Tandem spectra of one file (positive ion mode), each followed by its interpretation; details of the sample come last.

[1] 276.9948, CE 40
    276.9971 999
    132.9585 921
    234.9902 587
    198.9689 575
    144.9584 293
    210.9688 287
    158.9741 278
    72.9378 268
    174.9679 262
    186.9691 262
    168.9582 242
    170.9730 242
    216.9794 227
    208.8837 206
Reads as inorganic or metal-containing ion. The spectrum may be mixed. Eluted at 114 s.

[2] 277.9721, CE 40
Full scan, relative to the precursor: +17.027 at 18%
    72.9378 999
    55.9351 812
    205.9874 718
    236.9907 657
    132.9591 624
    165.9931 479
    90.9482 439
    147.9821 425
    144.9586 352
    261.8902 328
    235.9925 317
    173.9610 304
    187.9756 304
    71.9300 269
Reads as inorganic or metal-containing ion. Eluted at 115 s.

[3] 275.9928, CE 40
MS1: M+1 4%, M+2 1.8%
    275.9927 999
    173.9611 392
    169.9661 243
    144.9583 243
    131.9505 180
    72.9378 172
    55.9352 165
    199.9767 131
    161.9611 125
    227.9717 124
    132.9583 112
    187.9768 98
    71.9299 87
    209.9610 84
Reads as inorganic or metal-containing ion. Eluted at 116 s.

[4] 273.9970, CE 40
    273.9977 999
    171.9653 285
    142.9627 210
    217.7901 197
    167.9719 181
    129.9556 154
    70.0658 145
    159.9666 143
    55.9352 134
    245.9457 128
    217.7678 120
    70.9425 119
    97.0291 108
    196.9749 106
Reads as inorganic or metal-containing ion. Eluted at 116 s.

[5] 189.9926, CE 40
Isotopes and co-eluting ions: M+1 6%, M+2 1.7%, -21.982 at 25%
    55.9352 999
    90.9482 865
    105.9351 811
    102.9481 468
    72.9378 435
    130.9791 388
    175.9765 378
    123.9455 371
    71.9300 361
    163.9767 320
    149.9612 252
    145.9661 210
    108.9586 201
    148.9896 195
Reads as inorganic or metal-containing ion. Eluted at 116 s.

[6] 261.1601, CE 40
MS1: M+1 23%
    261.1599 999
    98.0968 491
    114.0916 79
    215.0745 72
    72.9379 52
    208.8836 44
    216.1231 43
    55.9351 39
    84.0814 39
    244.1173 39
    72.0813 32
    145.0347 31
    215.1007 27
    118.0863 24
Small ions: 114.0916 C6H12NO+, 98.0968 C6H12N+, 84.0814 C5H10N+, 72.0813 C4H10N+. Tentative formulas, best first: C15H21N2O2+ (46% of fragment height). Eluted at 116 s.

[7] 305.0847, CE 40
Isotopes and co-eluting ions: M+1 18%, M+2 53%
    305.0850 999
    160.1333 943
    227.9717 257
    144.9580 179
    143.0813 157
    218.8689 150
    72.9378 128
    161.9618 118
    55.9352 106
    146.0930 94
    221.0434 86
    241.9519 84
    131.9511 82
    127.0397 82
Small ions: 143.0813 C6H11N2O2+, 127.0397 C6H7O3+. Eluted at 116 s.

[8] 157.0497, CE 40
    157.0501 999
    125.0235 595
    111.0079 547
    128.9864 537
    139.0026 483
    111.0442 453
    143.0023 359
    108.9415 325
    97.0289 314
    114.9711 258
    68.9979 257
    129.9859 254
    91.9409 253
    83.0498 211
Losses from the precursor: CH4O to 125.0235, CH2O2 to 111.0442, C2H6O to 111.0079, C2H4O2 to 97.0289. Small ions: 125.0235 C6H5O3+, 111.0442 C6H7O2+, 111.0079 C5H3O3+, 97.0289 C5H5O2+, 83.0498 C5H7O+. The spectrum may be mixed. Eluted at 116 s.

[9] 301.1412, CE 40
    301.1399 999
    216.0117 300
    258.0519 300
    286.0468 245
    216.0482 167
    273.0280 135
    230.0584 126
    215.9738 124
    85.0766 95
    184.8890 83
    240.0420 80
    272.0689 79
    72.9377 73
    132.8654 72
Ion formula probably C16H22NaO4+. This ion alone may not settle the call. The spectrum may be mixed. Eluted at 116 s.

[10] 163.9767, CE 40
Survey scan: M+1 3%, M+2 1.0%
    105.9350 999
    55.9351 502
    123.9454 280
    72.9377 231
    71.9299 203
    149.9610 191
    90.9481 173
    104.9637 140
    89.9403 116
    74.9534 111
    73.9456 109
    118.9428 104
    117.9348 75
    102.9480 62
Reads as inorganic or metal-containing ion. Eluted at 117 s.

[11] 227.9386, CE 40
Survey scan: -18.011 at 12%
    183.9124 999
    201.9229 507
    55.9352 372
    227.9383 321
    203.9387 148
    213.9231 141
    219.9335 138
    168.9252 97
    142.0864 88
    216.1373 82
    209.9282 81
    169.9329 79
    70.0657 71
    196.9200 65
Reads as inorganic or metal-containing ion. Eluted at 117 s.

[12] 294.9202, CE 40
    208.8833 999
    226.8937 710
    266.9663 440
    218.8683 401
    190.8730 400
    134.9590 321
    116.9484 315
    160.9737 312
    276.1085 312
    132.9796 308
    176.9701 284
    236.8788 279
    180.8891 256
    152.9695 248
Reads as inorganic or metal-containing ion. The spectrum may be mixed. Eluted at 117 s.

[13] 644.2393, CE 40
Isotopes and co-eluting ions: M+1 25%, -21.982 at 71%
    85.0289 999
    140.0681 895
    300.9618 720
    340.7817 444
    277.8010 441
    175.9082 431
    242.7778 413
Ion formula probably C25H42NO18+. Some main peaks are unassigned, so the spectrum may be mixed. Eluted at 117 s.

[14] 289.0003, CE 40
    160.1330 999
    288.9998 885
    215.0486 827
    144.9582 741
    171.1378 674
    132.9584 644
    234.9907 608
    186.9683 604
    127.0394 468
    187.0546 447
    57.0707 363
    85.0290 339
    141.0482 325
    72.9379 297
Small ions: 127.0394 C6H7O3+, 85.0290 C4H5O2+, 57.0707 C4H9+. The spectrum may be mixed. Eluted at 117 s.

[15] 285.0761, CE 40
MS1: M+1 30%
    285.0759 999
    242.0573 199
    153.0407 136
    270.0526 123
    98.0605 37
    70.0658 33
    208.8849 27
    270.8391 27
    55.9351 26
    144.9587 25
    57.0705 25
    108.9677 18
Small ions: 98.0605 C5H8NO+, 70.0658 C4H8N+, 57.0705 C4H9+. Eluted at 117 s.

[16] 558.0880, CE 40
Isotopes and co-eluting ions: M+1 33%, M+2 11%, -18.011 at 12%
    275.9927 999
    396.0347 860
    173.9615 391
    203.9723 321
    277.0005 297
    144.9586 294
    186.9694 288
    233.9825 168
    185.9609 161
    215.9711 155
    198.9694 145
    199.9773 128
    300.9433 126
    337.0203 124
Reads as inorganic or metal-containing ion. Eluted at 117 s.

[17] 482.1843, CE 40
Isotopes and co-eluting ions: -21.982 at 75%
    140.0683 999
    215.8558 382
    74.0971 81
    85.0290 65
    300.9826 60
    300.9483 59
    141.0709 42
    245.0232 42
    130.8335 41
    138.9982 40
Small ions: 85.0290 C4H5O2+, 74.0971 C4H12N+. Eluted at 117 s.

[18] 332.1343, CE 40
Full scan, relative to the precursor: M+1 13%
    152.0707 999 (C8H10NO2+ loss of C6H12O6)
    332.1335 759 (precursor)
    136.0619 583
    170.0814 499 (C8H12NO3+ loss of C6H10O5)
    123.0556 489
    108.0811 371 (C7H10N+)
    134.0602 227 (C8H8NO+ loss of C6H14O7)
    314.1232 206 (C14H20NO7+ loss of H2O)
    97.0289 110 (C5H5O2+)
    124.0389 64 (C6H6NO2+)
    300.9545 61
    69.0342 56 (C4H5O+)
    124.0754 56 (C7H10NO+)
    216.7466 50
Ion formula probably C14H22NO8+. Eluted at 118 s.

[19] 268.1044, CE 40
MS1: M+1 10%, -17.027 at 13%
    136.0618 999 (C5H6N5+ protonated adenine)
    268.1041 156 (precursor)
    253.8809 81
    197.8913 51
    110.0716 39
    180.8885 35
    152.0568 32
    55.9351 31
    137.0653 24
    215.9019 22
Likely Adenosine, Nc1ncnc2c1ncn2C1OC(CO)C(O)C1O (C10H13N5O4, [M+H]+). Class: Purine nucleosides. A better scan would help confirm this. Eluted at 118 s.
Possible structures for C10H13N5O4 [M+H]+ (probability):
Adenosine, Nc1ncnc2c1ncn2C1OC(CO)C(O)C1O 0.74
something else 0.26

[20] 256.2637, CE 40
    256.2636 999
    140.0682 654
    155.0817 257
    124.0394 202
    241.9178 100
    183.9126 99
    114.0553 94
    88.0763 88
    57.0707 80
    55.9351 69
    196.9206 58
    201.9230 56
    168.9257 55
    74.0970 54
Ion formula probably C16H34NO+. The call may need more than this one scan. The spectrum may be mixed. Eluted at 118 s.

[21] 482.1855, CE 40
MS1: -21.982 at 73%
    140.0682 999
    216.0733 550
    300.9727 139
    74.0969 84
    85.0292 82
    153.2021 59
Small ions: 85.0292 C4H5O2+, 74.0969 C4H12N+. Eluted at 118 s.

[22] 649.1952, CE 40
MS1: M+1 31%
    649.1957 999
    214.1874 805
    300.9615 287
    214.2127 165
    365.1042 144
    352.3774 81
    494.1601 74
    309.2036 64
Ion formula C25H38NaO18+; adduct and structure open. A better scan would help confirm this. Eluted at 118 s.

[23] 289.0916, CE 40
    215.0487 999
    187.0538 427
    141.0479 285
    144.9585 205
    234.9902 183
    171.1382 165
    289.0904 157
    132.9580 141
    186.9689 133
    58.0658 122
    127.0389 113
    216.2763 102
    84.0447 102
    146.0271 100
Small ions: 84.0447 C4H6NO+, 58.0658 C3H8N+. The spectrum may be mixed. Eluted at 119 s.

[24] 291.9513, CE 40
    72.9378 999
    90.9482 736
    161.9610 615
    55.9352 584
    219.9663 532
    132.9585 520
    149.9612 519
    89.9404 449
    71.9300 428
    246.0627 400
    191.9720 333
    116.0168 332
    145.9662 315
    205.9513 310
Reads as inorganic or metal-containing ion. Eluted at 119 s.

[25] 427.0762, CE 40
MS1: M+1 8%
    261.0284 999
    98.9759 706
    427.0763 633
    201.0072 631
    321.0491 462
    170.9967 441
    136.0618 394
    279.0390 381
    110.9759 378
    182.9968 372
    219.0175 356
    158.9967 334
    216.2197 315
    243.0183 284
Not annotated. Eluted at 119 s.

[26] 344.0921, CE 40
    344.0909 999 (precursor)
    326.0804 230 (C13H16N3O5S+ loss of H2O)
    300.9495 208
    197.0382 155 (C8H9N2O2S+ loss of C5H9NO4)
    269.0587 149 (C11H13N2O4S+ loss of C2H5NO2)
    85.0287 122 (C4H5O2+)
    241.0647 116 (C10H13N2O3S+ loss of C3H5NO3)
    182.0814 107 (C9H12NO3+ loss of C4H6N2O3S)
    127.0387 105 (C6H7O3+)
    225.0702 96 (C10H13N2O2S+ loss of C3H5NO4)
    153.0658 86 (C7H9N2O2+ loss of C6H9NO4S)
    136.0758 80 (C8H10NO+)
    238.9749 72
    280.0751 68 (C12H14N3O3S+ loss of CH2O2 + H2O)
Ion formula probably C13H18N3O6S+. A better scan would help confirm this. Eluted at 119 s.

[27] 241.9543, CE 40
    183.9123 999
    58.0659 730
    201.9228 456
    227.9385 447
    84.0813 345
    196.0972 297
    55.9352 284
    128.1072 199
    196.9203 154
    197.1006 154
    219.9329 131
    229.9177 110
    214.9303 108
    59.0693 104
Probably not a sample metabolite as such: iron adduct ion, FeC4H10O6S+. The spectrum may be mixed. Eluted at 120 s.

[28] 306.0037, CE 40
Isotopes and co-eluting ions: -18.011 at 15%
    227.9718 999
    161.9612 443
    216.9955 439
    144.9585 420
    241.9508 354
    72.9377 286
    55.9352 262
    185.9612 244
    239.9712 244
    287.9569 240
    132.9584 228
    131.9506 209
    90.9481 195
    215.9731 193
Reads as inorganic or metal-containing ion. Eluted at 120 s.

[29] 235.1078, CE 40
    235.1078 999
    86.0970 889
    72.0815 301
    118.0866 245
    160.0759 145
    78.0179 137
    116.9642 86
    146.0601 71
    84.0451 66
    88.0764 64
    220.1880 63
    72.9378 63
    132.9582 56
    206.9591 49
Ion formula probably C12H15N2O3+. The spectrum may be mixed. Eluted at 120 s.

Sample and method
Organism or sample type: Triticum aestivum
Instrument: Thermo Q Exactive HF-X Orbitrap
Run details: method: positive polarity, C18; strain: Zhengmai 7698; extract: 80% methanol; material: grain; cultivar: ZM7698; sample source: wheat grains
Study: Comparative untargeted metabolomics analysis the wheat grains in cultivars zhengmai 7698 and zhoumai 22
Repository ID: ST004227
